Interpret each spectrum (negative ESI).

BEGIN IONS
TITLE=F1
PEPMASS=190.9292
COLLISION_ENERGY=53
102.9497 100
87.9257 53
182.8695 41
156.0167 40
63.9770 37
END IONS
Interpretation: Reads as inorganic or metal-containing ion. It comes off at 1319 s.

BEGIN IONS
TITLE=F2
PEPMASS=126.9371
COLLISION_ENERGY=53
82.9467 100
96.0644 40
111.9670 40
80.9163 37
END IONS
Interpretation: Reads as inorganic or metal-containing ion. It comes off at 1275 s.

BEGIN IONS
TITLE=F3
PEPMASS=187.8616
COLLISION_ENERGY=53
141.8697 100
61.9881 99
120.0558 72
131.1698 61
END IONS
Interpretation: Reads as inorganic or metal-containing ion. A better scan would help confirm this. It comes off at 1266 s.

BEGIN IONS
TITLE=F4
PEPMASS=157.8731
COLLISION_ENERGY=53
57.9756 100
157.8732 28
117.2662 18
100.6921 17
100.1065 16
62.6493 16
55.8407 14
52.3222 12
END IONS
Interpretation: Reads as inorganic or metal-containing ion. A better scan would help confirm this. It comes off at 1292 s.

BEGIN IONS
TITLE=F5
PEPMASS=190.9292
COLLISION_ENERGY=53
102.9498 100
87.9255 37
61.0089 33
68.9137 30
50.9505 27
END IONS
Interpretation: Reads as inorganic or metal-containing ion. It comes off at 1272 s.

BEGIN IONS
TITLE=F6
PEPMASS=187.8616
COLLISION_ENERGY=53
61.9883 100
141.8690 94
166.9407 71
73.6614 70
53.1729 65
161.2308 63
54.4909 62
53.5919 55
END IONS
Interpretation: Reads as inorganic or metal-containing ion. A better scan would help confirm this. It comes off at 1289 s.

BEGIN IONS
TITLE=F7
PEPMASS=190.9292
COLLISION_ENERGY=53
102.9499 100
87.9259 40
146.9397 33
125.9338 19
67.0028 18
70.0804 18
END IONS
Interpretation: Reads as inorganic or metal-containing ion. A better scan would help confirm this. It comes off at 1295 s.

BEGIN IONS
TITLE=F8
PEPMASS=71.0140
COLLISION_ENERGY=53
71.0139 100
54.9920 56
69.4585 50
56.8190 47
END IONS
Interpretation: Best ion formula, uncertain: C3H3O2-. Another ion of the same compound would help confirm this. Much of the strong signal is not assigned to this ion. It comes off at 1312 s.

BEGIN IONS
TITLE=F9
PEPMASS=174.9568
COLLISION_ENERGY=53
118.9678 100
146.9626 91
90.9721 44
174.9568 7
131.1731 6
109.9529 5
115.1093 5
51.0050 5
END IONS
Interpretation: Likely calcium adduct ion: CaC3H3O6-. It comes off at 1275 s.

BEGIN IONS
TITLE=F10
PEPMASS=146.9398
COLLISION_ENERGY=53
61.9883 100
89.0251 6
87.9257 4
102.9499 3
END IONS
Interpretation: Reads as inorganic or metal-containing ion. A better scan would help confirm this. The spectrum may be mixed. It comes off at 1302 s.

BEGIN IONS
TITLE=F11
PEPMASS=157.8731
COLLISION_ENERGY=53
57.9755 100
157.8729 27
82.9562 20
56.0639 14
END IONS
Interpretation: Reads as inorganic or metal-containing ion. A better scan would help confirm this. It comes off at 1316 s.

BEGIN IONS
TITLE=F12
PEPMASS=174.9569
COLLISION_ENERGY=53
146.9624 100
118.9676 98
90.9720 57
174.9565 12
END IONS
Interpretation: Likely calcium adduct ion: CaC3H3O6-. It comes off at 1298 s.

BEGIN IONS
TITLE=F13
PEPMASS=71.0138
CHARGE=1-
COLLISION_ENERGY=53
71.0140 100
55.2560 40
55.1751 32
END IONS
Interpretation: Best ion formula, uncertain: C3H3O2-. Another ion of the same compound would help confirm this. It comes off at 1266 s.

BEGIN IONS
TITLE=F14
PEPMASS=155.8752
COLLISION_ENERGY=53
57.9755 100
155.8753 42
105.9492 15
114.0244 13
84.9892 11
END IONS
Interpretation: Reads as inorganic or metal-containing ion. It comes off at 1309 s.

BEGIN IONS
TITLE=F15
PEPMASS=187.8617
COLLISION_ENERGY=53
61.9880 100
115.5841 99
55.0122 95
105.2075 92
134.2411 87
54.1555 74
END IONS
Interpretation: Reads as inorganic or metal-containing ion. A better scan would help confirm this. It comes off at 1312 s.

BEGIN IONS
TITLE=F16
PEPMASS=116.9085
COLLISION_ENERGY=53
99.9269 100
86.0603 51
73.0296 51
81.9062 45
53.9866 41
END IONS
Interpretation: Reads as inorganic or metal-containing ion. It comes off at 1302 s.

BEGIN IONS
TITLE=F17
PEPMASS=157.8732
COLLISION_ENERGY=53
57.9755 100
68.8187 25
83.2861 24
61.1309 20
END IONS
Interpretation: Reads as inorganic or metal-containing ion. A better scan would help confirm this. It comes off at 1269 s.

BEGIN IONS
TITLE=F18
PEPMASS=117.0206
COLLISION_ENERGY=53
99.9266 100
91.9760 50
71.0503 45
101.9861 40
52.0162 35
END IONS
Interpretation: Reads as inorganic or metal-containing ion. The spectrum may be mixed. It comes off at 1309 s.

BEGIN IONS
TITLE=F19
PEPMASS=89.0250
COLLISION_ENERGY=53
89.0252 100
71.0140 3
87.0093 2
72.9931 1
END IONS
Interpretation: C3H5O3-; most likely C3H6O3 as [M-H]-. No structure assigned. It comes off at 1302 s.
Ranked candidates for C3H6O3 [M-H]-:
Lactic acid, CC(O)C(=O)O, p=17%
1,1-dihydroxypropan-2-one, CC(=O)C(O)O, p=8%
Dihydroxyacetone, O=C(CO)CO, p=6%
prop-2-ene-1,1,2-triol, C=C(O)C(O)O, p=5%
3,3-dihydroxypropanal, O=CCC(O)O, p=4%
other, p=60%
Peaks:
71.0140 C3H3O2- (H2O lost)
72.9931 C2HO3- (CH4 lost)
89.0252 C3H5O3- (precursor)

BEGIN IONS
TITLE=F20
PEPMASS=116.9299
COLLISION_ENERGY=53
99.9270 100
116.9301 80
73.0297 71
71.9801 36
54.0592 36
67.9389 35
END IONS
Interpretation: Reads as inorganic or metal-containing ion. The spectrum may be mixed. It comes off at 1299 s.

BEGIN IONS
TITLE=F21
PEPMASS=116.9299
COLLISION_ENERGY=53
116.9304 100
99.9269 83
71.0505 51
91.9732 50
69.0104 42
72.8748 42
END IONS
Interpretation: Reads as inorganic or metal-containing ion. The spectrum may be mixed. It comes off at 1276 s.

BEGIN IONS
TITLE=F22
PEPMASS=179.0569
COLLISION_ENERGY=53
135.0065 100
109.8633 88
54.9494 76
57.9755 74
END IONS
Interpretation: Best ion formula, uncertain: C7H7N4O2-. Much of the strong signal is not assigned to this ion. The spectrum may be mixed. It comes off at 1276 s.

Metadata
Organism or sample type: Rattus norvegicus
Mass spectrometer: Thermo Q Exactive Orbitrap
Health: control (group housed)
Material: serum
Dose: 15 mg/kg/day
Time: 3 weeks treatment
Treatment: fluoxetine
Sample: chromatography: HILIC; SeQuant ZIC-HILIC (150 x 2.1mm,5um)
Title: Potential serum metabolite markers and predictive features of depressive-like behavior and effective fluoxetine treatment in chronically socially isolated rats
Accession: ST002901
